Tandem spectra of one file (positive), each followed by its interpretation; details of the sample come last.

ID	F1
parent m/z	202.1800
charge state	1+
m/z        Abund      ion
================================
62.0604    165        C2H8NO+
85.0648    26         C5H9O+
102.0912   418        C5H12NO+
123.1169   20         C9H15+
202.1798   999        C11H24NO2+ (precursor)
Interpretation: Likely 4-Hydroxy-1-(2-hydroxyethyl)-2,2,6,6-tetramethylpiperidine, CC1(C)CC(O)CC(C)(C)N1CCO (C11H23NO2, [M+H]+). Confidence 0.78. Observed at 20 s.
Structure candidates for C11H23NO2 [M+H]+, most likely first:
  0.78 4-Hydroxy-1-(2-hydroxyethyl)-2,2,6,6-tetramethylpiperidine, CC1(C)CC(O)CC(C)(C)N1CCO
  0.04 1-(2-hydroxyethyl)-2,2,5,6-tetramethylpiperidin-4-ol, CC1C(O)CC(C)(C)N(CCO)C1C
  0.04 1-(2-hydroxyethyl)-2,2,5,5-tetramethylpiperidin-4-ol, CC1(C)CN(CCO)C(C)(C)CC1O
  0.14 none of these

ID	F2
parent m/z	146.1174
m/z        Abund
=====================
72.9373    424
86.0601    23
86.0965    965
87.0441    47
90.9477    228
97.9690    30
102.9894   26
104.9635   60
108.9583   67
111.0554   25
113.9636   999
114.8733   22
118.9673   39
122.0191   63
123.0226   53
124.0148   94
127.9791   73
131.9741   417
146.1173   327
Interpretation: Ion formula C7H16NO2+; adduct and structure open. Some main peaks are unassigned, so the spectrum may be mixed. Observed at 19 s.

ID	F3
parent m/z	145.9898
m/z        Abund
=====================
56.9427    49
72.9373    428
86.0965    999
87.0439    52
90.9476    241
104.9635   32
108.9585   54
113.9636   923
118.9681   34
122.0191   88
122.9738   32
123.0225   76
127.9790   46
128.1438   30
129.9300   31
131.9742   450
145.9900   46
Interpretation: Reads as iron adduct ion (FeC3H8NO2+). Confidence 0.92. Observed at 20 s.

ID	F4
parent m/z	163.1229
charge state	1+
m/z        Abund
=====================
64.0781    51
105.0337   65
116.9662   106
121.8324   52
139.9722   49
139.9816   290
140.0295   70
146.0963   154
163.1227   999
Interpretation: Ion formula probably C10H15N2+. This scan alone may not settle the call. Observed at 60 s.

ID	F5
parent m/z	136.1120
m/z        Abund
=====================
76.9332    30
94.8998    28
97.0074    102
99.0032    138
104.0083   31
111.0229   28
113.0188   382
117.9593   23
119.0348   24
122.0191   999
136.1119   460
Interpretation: Ion formula probably C9H14N+. Observed at 18 s.

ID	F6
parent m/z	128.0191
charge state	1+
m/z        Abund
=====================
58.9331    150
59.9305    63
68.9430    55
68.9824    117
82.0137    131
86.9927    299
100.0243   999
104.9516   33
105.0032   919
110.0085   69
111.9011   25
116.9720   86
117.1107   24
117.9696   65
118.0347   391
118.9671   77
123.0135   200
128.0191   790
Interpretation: Reads as magnesium adduct ion (MgC3H6NO3+). Confidence 0.73. Observed at 15 s.

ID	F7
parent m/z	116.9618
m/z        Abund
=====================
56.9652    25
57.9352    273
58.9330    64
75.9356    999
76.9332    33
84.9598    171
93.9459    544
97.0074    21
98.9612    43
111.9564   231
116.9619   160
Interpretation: Likely inorganic or metal-containing ion. Confidence 0.80. Observed at 17 s.

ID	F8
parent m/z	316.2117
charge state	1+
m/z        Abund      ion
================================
76.0811    50
78.0679    52
133.8658   60
159.0648   267        C7H11O4+
172.8870   51
176.0918   235        C7H14NO4+
201.1385   59
216.1229   980        C10H18NO4+
316.2117   999        C16H30NO5+ (precursor)
Interpretation: Tentatively COC(=O)CCC(=O)OCCN1C(C)(C)CC(O)CC1(C)C (C16H29NO5, [M+H]+). Confidence 0.62. Observed at 84 s.
Structure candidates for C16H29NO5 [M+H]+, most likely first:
  0.62 COC(=O)CCC(=O)OCCN1C(C)(C)CC(O)CC1(C)C
  0.06 C=C(CC(=O)OC)OOCCN1C(C)(C)CC(O)CC1(C)C
  0.03 COC(=O)CCC(=O)OCCN1C(C)(C)CCC(O)C1(C)C
  0.29 none of these

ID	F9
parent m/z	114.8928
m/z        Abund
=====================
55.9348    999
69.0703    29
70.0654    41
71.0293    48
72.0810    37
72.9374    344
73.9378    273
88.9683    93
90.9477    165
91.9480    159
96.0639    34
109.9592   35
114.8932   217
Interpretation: Likely inorganic or metal-containing ion. Confidence 0.65. Observed at 19 s.

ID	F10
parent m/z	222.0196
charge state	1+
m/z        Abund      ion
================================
58.0654    53         C3H8N+ dimethyliminium
86.0964    123        C5H12N+
91.0541    30
119.0491   39
162.9463   197        C2H4KO4S+
222.0196   999        C5H13KNO4S+ (precursor)
Interpretation: Likely choline sulfate, C[N+](C)(C)CCOS(=O)(=O)[O-] (C5H13NO4S, [M+K]+). Confidence 0.78. Observed at 19 s.
Structure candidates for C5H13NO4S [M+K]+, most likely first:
  0.78 choline sulfate, C[N+](C)(C)CCOS(=O)(=O)[O-]
  0.22 none of these

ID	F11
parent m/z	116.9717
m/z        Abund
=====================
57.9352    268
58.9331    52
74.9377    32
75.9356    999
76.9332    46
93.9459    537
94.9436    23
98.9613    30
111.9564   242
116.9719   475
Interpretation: Likely inorganic or metal-containing ion. Confidence 0.80. Observed at 14 s.

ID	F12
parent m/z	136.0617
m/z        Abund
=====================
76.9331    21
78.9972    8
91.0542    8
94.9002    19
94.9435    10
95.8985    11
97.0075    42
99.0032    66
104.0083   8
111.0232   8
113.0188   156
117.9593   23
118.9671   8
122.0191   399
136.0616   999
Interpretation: Ion formula C5H6N5+; adduct and structure open. Observed at 17 s.

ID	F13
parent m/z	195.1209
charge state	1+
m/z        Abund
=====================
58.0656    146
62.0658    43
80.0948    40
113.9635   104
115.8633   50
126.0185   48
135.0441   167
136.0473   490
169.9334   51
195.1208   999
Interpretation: Mass differences fit C3H9N to 136.0473. Small ions: 58.0656 C3H8N+. No confident formula. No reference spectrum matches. Observed at 125 s.

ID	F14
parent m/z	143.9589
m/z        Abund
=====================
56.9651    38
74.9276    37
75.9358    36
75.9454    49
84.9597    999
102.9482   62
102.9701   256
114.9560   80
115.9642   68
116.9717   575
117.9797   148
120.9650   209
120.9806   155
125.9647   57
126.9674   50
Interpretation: Likely inorganic or metal-containing ion. Confidence 0.80. Observed at 15 s.

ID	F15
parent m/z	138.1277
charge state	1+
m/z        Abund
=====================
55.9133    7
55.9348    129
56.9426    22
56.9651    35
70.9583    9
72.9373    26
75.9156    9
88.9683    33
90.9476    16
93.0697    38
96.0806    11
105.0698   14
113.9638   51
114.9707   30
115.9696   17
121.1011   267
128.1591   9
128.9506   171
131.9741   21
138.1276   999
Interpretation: Ion formula C9H16N+; adduct and structure open. This scan alone may not settle the call. Observed at 31 s.

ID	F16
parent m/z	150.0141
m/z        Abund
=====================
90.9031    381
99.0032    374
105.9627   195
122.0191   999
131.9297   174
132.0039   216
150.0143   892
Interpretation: Mass differences fit H2O to 132.0039, CO to 122.0191. No confident formula. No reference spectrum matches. Observed at 22 s.

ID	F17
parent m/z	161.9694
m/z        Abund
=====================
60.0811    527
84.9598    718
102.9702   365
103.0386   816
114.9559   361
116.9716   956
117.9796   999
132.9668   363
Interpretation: Likely inorganic or metal-containing ion. Confidence 0.65. Observed at 15 s.

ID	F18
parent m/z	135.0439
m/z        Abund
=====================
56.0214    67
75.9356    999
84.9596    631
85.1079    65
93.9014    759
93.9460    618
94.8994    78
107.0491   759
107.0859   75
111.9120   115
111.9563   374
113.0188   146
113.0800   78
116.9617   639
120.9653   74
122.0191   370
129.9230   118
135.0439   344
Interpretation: Ion formula probably C8H7O2+. This scan alone may not settle the call. Some main peaks are unassigned, so the spectrum may be mixed. Observed at 17 s.

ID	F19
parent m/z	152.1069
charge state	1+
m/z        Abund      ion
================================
58.0654    26         C3H8N+
59.0731    20
111.9686   31
152.1068   999        C9H14NO+ (precursor)
Interpretation: Likely formula C9H13NO ([M+H]+, ion C9H14NO+). Confidence 0.89. Observed at 23 s.

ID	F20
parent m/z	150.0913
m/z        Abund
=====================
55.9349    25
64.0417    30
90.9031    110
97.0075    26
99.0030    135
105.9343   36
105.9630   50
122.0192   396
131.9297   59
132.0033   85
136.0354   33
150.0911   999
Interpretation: Ion formula probably C9H12NO+. Observed at 23 s.

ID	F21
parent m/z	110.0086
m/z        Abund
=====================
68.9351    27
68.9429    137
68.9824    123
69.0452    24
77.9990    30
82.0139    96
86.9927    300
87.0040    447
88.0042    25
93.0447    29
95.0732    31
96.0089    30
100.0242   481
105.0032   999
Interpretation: Reads as magnesium adduct ion (MgC3H4NO2+). Confidence 0.96. Observed at 16 s.

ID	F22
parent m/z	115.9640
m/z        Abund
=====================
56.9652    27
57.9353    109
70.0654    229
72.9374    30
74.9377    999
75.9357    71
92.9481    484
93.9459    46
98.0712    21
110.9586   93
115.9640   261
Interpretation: Reads as nickel adduct ion (NiC2H4NO+). Confidence 0.82. Observed at 16 s.

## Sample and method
Source given for the study: environmental samples
MS platform: Q Exactive
Preparation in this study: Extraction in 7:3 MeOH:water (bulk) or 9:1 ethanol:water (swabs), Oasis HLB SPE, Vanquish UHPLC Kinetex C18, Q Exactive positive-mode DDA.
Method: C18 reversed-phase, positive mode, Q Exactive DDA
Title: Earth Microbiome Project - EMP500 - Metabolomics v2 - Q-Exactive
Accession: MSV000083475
